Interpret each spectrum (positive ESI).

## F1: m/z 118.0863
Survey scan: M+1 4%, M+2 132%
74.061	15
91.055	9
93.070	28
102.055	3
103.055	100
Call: The ion is C5H12NO2+. Some main peaks are unassigned, so the spectrum may be mixed. RT 230 s. Collision energy 35.

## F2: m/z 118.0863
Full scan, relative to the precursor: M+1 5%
50.971	32
56.050	43	C3H6N+ (loss of C2H6O2)
74.061	100	C3H8NO+ (loss of C2H4O)
87.040	36
97.009	60
Call: Ion formula probably C5H12NO2+. (p = 0.84). RT 948 s. Collision energy 35.

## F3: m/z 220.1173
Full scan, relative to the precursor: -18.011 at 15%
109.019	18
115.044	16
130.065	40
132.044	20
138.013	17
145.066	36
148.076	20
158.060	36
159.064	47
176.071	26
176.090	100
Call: Ion formula probably C9H18NO5+. A better scan would help confirm this. RT 262 s. Collision energy 35.

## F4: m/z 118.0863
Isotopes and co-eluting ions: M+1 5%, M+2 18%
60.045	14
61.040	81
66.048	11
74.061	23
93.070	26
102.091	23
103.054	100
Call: The ion is C5H12NO2+. A better scan would help confirm this. Some main peaks are unassigned, so the spectrum may be mixed. RT 272 s. Collision energy 35.

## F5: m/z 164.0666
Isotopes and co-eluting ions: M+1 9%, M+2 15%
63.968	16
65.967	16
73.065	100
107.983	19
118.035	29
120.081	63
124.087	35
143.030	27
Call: Probably not a sample metabolite as such: magnesium adduct ion, MgC6H10N3O+. A better scan would help confirm this. (p = 0.86). RT 768 s. Collision energy 35.

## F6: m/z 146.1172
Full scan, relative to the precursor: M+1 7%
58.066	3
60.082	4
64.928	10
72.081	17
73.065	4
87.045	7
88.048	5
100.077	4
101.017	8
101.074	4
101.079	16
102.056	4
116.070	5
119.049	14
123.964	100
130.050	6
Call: The ion is C7H16NO2+. Some main peaks are unassigned, so the spectrum may be mixed. RT 375 s. Collision energy 35.

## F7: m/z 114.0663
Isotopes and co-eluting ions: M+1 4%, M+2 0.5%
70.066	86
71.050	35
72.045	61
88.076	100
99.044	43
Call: C4H8N3O+; most likely C4H7N3O as [M+H]+. No structure assigned. RT 237 s. Collision energy 35.

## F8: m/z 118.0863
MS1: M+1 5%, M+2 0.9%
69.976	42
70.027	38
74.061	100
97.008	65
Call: The ion is C5H12NO2+. RT 1381 s. Collision energy 35.

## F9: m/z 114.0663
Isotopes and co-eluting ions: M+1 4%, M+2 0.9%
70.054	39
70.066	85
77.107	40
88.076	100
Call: C4H8N3O+; most likely C4H7N3O as [M+H]+. No structure assigned. Some main peaks are unassigned, so the spectrum may be mixed. RT 259 s. Collision energy 35.

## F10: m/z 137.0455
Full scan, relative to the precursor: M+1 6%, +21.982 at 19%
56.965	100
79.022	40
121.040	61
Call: Ion formula probably C5H5N4O+. A better scan would help confirm this. Some main peaks are unassigned, so the spectrum may be mixed. RT 269 s. Collision energy 35.

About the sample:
Organism: Mus musculus
Acquired on: Thermo Q Exactive Orbitrap
Time: embryonic day 10
Genotype: wild type dam
Treatment: 13C-glucose infusion of dam for 3 hours
Health: normal pregnancy (euglycemic)
Material: maternal serum
Title: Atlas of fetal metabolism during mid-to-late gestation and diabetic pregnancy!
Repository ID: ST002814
